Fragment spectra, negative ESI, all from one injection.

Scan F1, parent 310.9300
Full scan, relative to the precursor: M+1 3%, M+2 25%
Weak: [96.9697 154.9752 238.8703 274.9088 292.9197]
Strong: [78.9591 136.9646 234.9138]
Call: Likely inorganic or metal-containing ion. Confidence 0.80. Retention time: 510 s. CE 77.

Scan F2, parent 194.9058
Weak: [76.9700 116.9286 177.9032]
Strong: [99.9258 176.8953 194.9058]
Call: Likely inorganic or metal-containing ion. Confidence 0.80. Retention time: 510 s. CE 77.

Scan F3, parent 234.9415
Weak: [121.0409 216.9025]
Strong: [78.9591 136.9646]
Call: Ion C2H5O9P2-, likely [M-H]- of C2H6O9P2; structure open. Confidence 0.83. The spectrum may be mixed. Retention time: 510 s. CE 77.
Peak assignments: 136.9646 = C2H2O5P- loss of H3PO4 | 78.9591 = O3P- loss of C2H5O6P
Chance of each structure for C2H6O9P2 [M-H]-: phosphono 2-phosphonooxyacetate, O=C(COP(=O)(O)O)OP(=O)(O)O: 19% | O=C(O)COP(=O)(O)OP(=O)(O)O (in silico): 7% | O=C(O)C(OP(=O)(O)O)P(=O)(O)O (in silico): 3% | none of these: 71%

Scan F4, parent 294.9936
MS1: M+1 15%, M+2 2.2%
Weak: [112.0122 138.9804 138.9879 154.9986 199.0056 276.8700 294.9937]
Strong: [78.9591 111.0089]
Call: Low-mass fragments fit 111.0089 C5H3O3-. Ranked ion formulas (unconfirmed): C12H9O5P2- (56% of fragment height). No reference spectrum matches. Retention time: 511 s. CE 77.

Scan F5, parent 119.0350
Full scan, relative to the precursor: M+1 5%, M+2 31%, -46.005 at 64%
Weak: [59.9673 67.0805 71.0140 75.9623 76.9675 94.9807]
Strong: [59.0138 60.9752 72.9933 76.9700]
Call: Ion formula C4H7O4-; adduct and structure open. Retention time: 512 s. CE 77.

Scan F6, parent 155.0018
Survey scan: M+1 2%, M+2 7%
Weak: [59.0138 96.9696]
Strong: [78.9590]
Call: Likely inorganic or metal-containing ion. Confidence 0.80. Retention time: 513 s. CE 77.

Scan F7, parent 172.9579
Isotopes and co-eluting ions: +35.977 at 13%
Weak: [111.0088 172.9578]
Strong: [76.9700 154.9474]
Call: Precursor loses H2O to 154.9474. Ranked ion formulas (unconfirmed): C5H2ClN2OS- (44% of fragment height). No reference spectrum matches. Retention time: 513 s. CE 77.

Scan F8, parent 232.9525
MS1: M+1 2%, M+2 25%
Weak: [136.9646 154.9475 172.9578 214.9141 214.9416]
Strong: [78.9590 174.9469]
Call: Likely inorganic or metal-containing ion. Confidence 0.80. Retention time: 513 s. CE 77.

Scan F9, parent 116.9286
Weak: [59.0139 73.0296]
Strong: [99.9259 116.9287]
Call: Formula: undetermined. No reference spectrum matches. Retention time: 514 s. CE 77.

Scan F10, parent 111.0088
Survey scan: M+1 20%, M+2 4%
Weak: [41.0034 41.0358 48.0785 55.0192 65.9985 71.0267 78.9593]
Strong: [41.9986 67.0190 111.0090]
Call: Precursor loses CO2 to 67.0190. Low-mass fragments fit 67.0190 C4H3O-, 55.0192 C3H3O-, 41.0034 C2HO-. Formula: undetermined. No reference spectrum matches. Retention time: 514 s. CE 77.

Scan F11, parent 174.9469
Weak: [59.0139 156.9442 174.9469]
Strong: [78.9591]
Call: Likely inorganic or metal-containing ion. Confidence 0.80. Retention time: 514 s. CE 77.

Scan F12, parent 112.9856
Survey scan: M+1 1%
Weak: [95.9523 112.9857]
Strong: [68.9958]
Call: [M-H]- of C2HF3O2, probably Trifluoroacetic acid, O=C(O)C(F)(F)F. Confidence 0.82. Retention time: 514 s. CE 77.
Peak assignments: 112.9857 = C2F3O2- (precursor) | 68.9958 = CF3- loss of CO2
Chance of each structure for C2HF3O2 [M-H]-: Trifluoroacetic acid, O=C(O)C(F)(F)F: 82% | none of these: 18%

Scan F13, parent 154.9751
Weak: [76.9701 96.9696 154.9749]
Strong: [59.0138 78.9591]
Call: [M-H]- of C2H5O6P, probably 2-Phosphoglycolic Acid, O=C(O)COP(=O)(O)O. Likely class: Organic phosphoric acids and derivatives. Confidence 0.81. The spectrum may be mixed. Retention time: 515 s. CE 77.
Peak assignments: 154.9749 = C2H4O6P- (precursor) | 96.9696 = H2O4P- dihydrogen phosphate | 78.9591 = O3P- metaphosphate | 59.0138 = C2H3O2- acetate or sugar cross-ring ion
Chance of each structure for C2H5O6P [M-H]-: 2-Phosphoglycolic Acid, O=C(O)COP(=O)(O)O: 81% | none of these: 19%

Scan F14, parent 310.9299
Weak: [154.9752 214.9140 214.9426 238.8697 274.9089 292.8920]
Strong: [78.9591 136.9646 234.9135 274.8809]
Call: Likely inorganic or metal-containing ion. Confidence 0.80. Retention time: 515 s. CE 77.

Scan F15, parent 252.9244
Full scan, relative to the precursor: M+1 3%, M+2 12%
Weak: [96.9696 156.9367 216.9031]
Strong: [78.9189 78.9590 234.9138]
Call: Likely inorganic or metal-containing ion. Confidence 0.80. Retention time: 515 s. CE 77.

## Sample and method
Organism: Mus musculus
Mass spectrometer: Thermo orbitrap exploris 240
This injection: treatment: 13C-labelled BCAA (Leu, Ile, Val) tracer; time: 6 h; material: differentiated brown adipocytes; genotype: control (empty vector); Cell; chromatography: HILIC; ACQUITY UPLC BEH Amide (100 × 2.1mm, 1.7um)
Dataset: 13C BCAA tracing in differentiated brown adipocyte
